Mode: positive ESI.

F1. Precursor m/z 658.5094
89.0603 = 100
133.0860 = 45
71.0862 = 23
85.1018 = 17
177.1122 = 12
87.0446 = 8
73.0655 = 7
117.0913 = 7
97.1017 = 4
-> [M+NH4]+ of C33H68O11; a weak lead is C13-Alcohol-10-ethoxylate, CCCCCCCCCCCCCOCCOCCOCCOCCOCCOCCOCCOCCOCCOCCO or something close to it. Likely class: Organooxygen compounds. It comes off at 13.7 min.
Structure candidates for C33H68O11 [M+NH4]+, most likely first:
- C13-Alcohol-10-ethoxylate, CCCCCCCCCCCCCOCCOCCOCCOCCOCCOCCOCCOCCOCCOCCO 0.38
- CC(C)CCCCCCCCCCOCCOCCOCCOCCOCCOCCOCCOCCOCCOCCO 0.04
- something else 0.58
Peaks:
- 71.0862: C5H11+
- 73.0655: C4H9O+
- 85.1018: C6H13+
- 87.0446: C4H7O2+
- 89.0603: C4H9O2+
- 97.1017: C7H13+
- 117.0913: C6H13O2+
- 133.0860: C6H13O3+
- 177.1122: C8H17O4+

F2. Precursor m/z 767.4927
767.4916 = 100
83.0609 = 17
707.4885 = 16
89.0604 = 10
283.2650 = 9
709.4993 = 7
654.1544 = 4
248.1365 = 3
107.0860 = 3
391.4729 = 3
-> By mass alone: 107.0860 C8H11+, 83.0609 C4H7N2+. It comes off at 13.7 min.

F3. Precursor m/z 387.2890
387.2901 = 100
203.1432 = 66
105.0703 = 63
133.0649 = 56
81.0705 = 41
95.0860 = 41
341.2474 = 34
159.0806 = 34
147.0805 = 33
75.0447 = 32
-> Tentative composition C25H39O3+. It comes off at 13.6 min.
Peaks:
- 75.0447: C3H7O2+
- 81.0705: C6H9+
- 95.0860: C7H11+
- 105.0703: C8H9+
- 133.0649: C9H9O+
- 147.0805: C10H11O+
- 159.0806: C11H11O+
- 203.1432: C14H19O+
- 341.2474: C23H33O2+
- 387.2901: C25H39O3+ (precursor)

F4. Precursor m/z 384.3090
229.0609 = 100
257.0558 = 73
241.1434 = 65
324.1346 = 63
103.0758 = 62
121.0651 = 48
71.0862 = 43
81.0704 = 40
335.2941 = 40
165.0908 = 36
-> By mass alone: 121.0651 C8H9O+, 103.0758 C5H11O2+, 81.0704 C6H9+. It comes off at 13.7 min.

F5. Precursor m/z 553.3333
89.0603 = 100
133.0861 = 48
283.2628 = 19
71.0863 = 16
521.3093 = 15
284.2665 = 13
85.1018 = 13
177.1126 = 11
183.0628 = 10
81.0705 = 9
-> Tentative composition C28H50NaO9+. The call may need more than this one scan. It comes off at 13.6 min.
Peaks:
- 71.0863: C5H11+
- 81.0705: C6H9+
- 85.1018: C6H13+
- 89.0603: C4H9O2+
- 133.0861: C6H13O3+
- 177.1126: C8H17O4+
- 183.0628: C7H12NaO4+
- 283.2628: C18H35O2+
- 521.3093: C27H46NaO8+

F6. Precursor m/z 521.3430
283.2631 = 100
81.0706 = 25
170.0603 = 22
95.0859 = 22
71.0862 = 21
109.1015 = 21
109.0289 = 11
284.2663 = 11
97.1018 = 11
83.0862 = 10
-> Candidate ion formulas, none certain: C25H49N2O9+ (score 0.51, explains 68%). Under C25H49N2O9+: assigned ions: 283.2631 C18H35O2+, 170.0603 C11H8NO+, 109.1015 C8H13+, 109.0289 C6H5O2+, 97.1018 C7H13+, 95.0859 C7H11+, 83.0862 C6H11+, 81.0706 C6H9+, 71.0862 C5H11+. It comes off at 13.7 min.

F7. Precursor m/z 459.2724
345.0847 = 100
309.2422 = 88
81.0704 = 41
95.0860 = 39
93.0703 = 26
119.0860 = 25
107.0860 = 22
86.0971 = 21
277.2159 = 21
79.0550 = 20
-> By mass alone: 119.0860 C9H11+, 107.0860 C8H11+, 95.0860 C7H11+, 93.0703 C7H9+, 81.0704 C6H9+. It comes off at 13.6 min.

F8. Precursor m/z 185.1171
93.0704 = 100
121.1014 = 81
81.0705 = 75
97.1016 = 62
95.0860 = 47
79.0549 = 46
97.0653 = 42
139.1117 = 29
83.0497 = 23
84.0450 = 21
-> Ion C10H17O3+, likely [M+H]+ of C10H16O3; structure open. It comes off at 13.8 min.
Peaks:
- 79.0549: C6H7+
- 81.0705: C6H9+
- 83.0497: C5H7O+
- 93.0704: C7H9+
- 95.0860: C7H11+
- 97.0653: C6H9O+
- 97.1016: C7H13+
- 121.1014: C9H13+
- 139.1117: C9H15O+

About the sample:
Instrument: Q Exactive
Study design: Streptomyces species, including clavulanic acid producers, were grown on solid media and extracted with methanol (M) or PBS. Extracts were compared by untargeted LC-MS/MS to link metabolites to biosynthetic gene clusters. Runs include overexpression and knockout strains versus wild type, several media, environmental samples, media controls and blanks.
This injection: run type: medium control; extract: methanol
Dataset: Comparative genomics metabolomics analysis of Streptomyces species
